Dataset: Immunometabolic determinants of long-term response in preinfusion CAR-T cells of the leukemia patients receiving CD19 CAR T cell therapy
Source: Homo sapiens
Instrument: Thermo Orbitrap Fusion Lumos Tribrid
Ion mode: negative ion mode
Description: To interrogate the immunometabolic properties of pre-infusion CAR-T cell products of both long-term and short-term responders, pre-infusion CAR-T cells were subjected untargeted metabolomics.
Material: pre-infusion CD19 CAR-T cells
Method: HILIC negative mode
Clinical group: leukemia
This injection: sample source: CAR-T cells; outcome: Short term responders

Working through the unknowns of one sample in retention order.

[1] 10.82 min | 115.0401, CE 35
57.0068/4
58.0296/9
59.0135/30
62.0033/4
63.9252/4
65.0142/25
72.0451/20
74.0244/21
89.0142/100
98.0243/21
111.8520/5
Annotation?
Tentative composition C5H7O3-. Much of the strong signal is not assigned to this ion.

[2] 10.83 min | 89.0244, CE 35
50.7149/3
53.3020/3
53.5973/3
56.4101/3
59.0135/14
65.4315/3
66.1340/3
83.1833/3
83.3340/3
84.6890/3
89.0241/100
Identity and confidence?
The ion is C3H5O3-. A better scan would help confirm this.

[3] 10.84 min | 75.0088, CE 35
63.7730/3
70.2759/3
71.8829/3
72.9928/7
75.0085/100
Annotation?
The ion is C2H3O3-. A better scan would help confirm this.

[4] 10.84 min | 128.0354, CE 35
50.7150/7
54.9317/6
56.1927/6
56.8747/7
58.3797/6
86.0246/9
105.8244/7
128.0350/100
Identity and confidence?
The ion is C5H6NO3-. A better scan would help confirm this.

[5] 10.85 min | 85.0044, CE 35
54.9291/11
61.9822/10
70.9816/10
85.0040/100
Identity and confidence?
Tentative composition C2HN2O2-.

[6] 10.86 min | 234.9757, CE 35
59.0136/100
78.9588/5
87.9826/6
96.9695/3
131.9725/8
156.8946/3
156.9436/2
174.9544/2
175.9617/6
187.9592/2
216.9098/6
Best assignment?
By mass alone: 59.0136 C2H3O2-. Tentative formulas, best first: C6H4ClN2O6- 0.24.

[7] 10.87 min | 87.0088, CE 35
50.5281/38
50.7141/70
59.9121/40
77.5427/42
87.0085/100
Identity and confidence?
The ion is C3H3O3-. A better scan would help confirm this. Much of the strong signal is not assigned to this ion.

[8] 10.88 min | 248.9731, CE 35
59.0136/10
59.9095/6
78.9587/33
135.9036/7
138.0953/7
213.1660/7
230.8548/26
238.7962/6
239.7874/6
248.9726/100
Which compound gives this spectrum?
Probably not a sample metabolite as such: iron adduct ion, FeC3H13O7S-. A better scan would help confirm this.
